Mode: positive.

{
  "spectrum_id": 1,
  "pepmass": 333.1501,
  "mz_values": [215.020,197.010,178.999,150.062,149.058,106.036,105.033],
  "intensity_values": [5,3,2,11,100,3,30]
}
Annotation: [M+NH4]+ of C18H18O5; best candidate, uncertain: Diethylene glycol dibenzoate, O=C(OCCOCCOC(=O)c1ccccc1)c1ccccc1. The selected precursor is its M+1 isotope peak. tR 360 s.

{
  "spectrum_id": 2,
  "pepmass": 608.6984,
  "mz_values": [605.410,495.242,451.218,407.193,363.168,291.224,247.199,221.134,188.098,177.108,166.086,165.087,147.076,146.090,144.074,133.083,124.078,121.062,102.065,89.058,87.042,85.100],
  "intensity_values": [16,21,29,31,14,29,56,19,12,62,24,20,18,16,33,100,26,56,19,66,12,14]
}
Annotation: Low-mass fragments fit 85.100 C6H13+. tR 413 s.

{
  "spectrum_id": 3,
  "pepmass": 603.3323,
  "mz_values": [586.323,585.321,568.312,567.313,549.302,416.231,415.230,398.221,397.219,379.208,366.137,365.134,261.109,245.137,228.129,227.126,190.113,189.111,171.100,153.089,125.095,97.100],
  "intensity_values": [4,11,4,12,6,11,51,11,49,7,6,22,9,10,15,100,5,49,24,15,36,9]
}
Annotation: Tentative composition C30H51O12+. Another ion of the same compound would help confirm this. tR 351 s.
Peak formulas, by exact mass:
- 585.321 C30H49O11+ (loss of H2O)
- 567.313 C30H47O10+ (loss of 2 H2O)
- 549.302 C30H45O9+ (loss of 3 H2O)
- 415.230 C21H35O8+ (loss of C9H16O4)
- 397.219 C21H33O7+
- 379.208 C21H31O6+
- 245.137 C12H21O5+
- 227.126 C12H19O4+
- 189.111 C9H17O4+
- 171.100 C9H15O3+
- 125.095 C8H13O+
- 97.100 C7H13+

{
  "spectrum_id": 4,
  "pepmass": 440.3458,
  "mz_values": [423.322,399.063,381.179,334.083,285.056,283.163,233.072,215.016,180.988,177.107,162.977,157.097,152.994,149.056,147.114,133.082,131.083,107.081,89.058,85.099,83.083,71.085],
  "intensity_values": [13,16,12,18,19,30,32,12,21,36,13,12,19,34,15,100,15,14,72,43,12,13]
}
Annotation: Mass differences fit NH3 to 423.322. Low-mass fragments fit 71.085 C5H11+. tR 384 s.

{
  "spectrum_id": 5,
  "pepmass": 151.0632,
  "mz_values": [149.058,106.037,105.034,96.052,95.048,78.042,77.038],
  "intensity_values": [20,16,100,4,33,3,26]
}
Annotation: Ion C6H7N4O+, likely [M+H]+ of C6H6N4O; structure open. A better scan would help confirm this. tR 361 s.

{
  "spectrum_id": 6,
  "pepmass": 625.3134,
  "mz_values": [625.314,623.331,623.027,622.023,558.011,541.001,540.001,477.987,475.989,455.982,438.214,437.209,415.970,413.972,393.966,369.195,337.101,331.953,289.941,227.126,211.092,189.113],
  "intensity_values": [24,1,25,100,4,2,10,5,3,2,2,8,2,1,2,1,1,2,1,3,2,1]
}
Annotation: Tentative composition C30H50NaO12+. A better scan would help confirm this. Much of the strong signal is not assigned to this ion. tR 351 s.

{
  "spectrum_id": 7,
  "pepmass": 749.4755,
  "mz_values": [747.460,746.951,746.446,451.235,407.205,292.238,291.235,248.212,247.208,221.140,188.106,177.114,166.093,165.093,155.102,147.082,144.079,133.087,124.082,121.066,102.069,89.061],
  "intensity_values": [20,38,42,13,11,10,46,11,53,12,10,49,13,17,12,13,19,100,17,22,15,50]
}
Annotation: Low-mass fragments fit 89.061 C4H9O2+. Possible markers: 89.061 (polyethylene glycol unit). tR 414 s.

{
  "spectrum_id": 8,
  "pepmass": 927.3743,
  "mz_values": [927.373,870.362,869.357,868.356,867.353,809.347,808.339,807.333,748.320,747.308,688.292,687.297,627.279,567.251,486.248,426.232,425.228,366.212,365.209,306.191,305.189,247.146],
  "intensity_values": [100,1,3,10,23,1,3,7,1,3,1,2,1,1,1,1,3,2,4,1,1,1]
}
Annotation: Mass differences fit C2H4O2 to 867.353, C6H12O6 to 747.308. tR 353 s.

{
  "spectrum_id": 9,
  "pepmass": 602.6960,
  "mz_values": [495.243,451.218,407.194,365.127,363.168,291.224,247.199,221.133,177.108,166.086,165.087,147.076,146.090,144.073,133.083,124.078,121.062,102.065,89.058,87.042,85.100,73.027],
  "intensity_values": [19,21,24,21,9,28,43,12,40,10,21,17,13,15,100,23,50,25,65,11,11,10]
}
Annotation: Low-mass fragments fit 85.100 C6H13+, 73.027 C3H5O2+. tR 413 s.

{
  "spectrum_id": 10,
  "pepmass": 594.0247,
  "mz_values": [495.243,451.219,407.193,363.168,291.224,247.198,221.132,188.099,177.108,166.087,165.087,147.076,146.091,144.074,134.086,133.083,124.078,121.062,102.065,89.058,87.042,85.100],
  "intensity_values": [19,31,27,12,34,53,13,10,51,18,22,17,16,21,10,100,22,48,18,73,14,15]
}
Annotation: Low-mass fragments fit 124.078 C7H10NO+, 89.058 C4H9O2+, 87.042 C4H7O2+, 85.100 C6H13+. Possible markers: 89.058 (polyethylene glycol unit). tR 413 s.

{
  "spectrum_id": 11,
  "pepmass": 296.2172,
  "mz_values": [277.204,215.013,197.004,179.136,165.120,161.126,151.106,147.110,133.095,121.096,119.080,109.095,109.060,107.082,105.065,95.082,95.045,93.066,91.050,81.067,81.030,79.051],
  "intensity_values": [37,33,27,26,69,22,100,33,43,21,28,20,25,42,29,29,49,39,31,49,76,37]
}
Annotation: Low-mass fragments fit 121.096 C4H13N2O2+, 119.080 C4H11N2O2+. tR 409 s.

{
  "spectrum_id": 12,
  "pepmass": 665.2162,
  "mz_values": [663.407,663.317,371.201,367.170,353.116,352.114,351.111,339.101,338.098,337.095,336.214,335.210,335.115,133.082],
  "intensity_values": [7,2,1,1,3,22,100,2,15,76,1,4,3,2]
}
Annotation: Formula candidates: C42H33O8+ (87% of fragment height). tR 383 s.

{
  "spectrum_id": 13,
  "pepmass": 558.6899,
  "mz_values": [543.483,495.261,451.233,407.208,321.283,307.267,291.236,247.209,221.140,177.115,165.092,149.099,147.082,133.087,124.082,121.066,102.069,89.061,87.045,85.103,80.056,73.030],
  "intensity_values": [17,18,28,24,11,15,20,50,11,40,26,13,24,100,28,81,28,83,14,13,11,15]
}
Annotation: Low-mass fragments fit 89.061 C4H9O2+, 87.045 C4H7O2+, 85.103 C6H13+, 73.030 C3H5O2+. Possible markers: 89.061 (polyethylene glycol unit). tR 415 s.

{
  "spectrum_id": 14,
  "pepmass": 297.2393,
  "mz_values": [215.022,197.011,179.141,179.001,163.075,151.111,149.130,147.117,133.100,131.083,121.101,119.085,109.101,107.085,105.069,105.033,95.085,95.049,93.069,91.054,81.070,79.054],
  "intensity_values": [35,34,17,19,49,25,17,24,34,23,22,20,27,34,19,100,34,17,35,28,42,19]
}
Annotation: The ion is C18H33O3+. A better scan would help confirm this. tR 353 s.
Peak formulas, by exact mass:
- 179.141 C12H19O+ (loss of C6H14O2)
- 151.111 C10H15O+ (loss of C8H18O2)
- 147.117 C11H15+ (loss of C7H18O3)
- 133.100 C10H13+ (loss of C8H20O3)
- 121.101 C9H13+ (loss of C9H20O3)
- 119.085 C9H11+ (loss of C9H22O3)
- 109.101 C8H13+ (loss of C10H20O3)
- 107.085 C8H11+ (loss of C10H22O3)
- 105.069 C8H9+ (loss of C10H24O3)
- 105.033 C7H5O+ (loss of C11H28O2)
- 95.085 C7H11+
- 95.049 C6H7O+
- 93.069 C7H9+
- 91.054 C7H7+
- 81.070 C6H9+
- 79.054 C6H7+

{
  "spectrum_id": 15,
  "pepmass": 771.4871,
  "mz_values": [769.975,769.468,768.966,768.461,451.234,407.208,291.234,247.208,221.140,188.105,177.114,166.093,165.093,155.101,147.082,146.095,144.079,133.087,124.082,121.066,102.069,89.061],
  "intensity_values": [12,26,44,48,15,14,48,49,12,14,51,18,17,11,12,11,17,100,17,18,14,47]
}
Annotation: Low-mass fragments fit 89.061 C4H9O2+. Possible markers: 89.061 (polyethylene glycol unit). tR 414 s.

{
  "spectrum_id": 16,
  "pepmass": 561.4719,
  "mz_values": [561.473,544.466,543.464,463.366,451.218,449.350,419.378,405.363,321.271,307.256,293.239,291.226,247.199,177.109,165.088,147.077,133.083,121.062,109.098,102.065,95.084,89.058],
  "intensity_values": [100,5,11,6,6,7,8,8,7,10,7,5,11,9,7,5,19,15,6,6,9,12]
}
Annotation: Mass differences fit H2O to 543.464. tR 412 s.

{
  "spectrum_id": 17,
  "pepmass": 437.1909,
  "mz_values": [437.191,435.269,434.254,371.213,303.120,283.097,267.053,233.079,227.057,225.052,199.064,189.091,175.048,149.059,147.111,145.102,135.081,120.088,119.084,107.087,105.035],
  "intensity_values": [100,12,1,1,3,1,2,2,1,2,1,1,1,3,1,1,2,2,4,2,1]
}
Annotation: Tentative composition C24H30NaO6+. A better scan would help confirm this. tR 348 s.
Ranked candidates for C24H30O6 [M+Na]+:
- Eplerenone, COC(=O)C1CC2=CC(=O)CCC2(C)C23OC2CC2(C)C(CCC24CCC(=O)O4)C13 21%
- Dimethyldibenzylidene sorbitol, Cc1ccc(C2OC3COC(c4ccc(C)c(C)c4)OC3C(C(O)CO)O2)cc1C 5%
- CCc1ccc(C2OC3COC(c4ccc(CC)cc4)OC3C(C(O)CO)O2)cc1 3%
- other 71%
Peak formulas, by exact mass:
- 437.191 C24H30NaO6+ (precursor)
- 227.057 C10H11O6+
- 145.102 C11H13+
- 135.081 C9H11O+
- 107.087 C8H11+
- 105.035 C7H5O+

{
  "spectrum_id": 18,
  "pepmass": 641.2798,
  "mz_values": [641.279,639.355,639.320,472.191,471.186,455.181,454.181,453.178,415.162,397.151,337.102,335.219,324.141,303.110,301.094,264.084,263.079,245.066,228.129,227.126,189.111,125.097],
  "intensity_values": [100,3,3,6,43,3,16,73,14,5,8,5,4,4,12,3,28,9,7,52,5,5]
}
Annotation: Formula candidates: C31H45O14+ (94% of fragment height). Top candidate: [M+H]+ of C31H44O14. If C31H45O14+: fragments: 471.186 C22H31O11+, 453.178 C22H29O10+, 415.162 C19H27O10+, 397.151 C19H25O9+, 335.219 C20H31O4+, 303.110 C13H19O8+, 301.094 C13H17O8+, 263.079 C10H15O8+, 245.066 C10H13O7+, 227.126 C12H19O4+, 189.111 C9H17O4+, 125.097 C8H13O+. tR 350 s.

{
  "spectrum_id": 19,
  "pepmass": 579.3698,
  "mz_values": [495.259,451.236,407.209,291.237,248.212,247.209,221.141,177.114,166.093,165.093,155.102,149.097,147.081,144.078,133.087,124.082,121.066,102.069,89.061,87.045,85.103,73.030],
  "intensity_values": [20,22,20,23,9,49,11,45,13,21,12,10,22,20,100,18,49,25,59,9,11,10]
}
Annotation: Low-mass fragments fit 89.061 C4H9O2+, 87.045 C4H7O2+, 85.103 C6H13+, 73.030 C3H5O2+. Possible markers: 89.061 (polyethylene glycol unit). tR 415 s.

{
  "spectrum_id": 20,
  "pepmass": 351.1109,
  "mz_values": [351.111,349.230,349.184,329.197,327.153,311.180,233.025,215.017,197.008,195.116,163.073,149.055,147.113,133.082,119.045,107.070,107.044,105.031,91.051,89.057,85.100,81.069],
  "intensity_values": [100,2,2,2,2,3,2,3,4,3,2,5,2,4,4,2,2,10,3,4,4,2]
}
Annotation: Low-mass fragments fit 107.070 C4H11O3+, 85.100 C6H13+. tR 382 s.

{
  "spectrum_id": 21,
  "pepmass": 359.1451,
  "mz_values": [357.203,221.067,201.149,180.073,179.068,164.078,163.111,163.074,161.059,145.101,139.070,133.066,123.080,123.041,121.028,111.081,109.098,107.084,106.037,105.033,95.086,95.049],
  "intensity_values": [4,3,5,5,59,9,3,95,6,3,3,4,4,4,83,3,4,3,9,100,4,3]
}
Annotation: Ion C20H23O6+, likely [M+H]+ of C20H22O6; structure open. Likely class: Benzene and substituted derivatives. A better scan would help confirm this. tR 355 s.
Peak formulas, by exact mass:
- 163.074 C10H11O2+ (loss of C10H12O4)
- 161.059 C10H9O2+ (loss of C10H14O4)
- 133.066 C9H9O+
- 121.028 C7H5O2+
- 105.033 C7H5O+

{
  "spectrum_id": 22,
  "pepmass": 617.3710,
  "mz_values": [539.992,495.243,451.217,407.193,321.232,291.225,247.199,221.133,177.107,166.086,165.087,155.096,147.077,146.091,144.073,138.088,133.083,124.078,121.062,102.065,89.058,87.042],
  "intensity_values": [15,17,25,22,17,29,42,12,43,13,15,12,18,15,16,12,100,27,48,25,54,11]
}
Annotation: Low-mass fragments fit 146.091 C5H12N3O2+, 124.078 C7H10NO+. tR 413 s.

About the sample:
Source: Homo sapiens
Acquired on: maXis
Preparation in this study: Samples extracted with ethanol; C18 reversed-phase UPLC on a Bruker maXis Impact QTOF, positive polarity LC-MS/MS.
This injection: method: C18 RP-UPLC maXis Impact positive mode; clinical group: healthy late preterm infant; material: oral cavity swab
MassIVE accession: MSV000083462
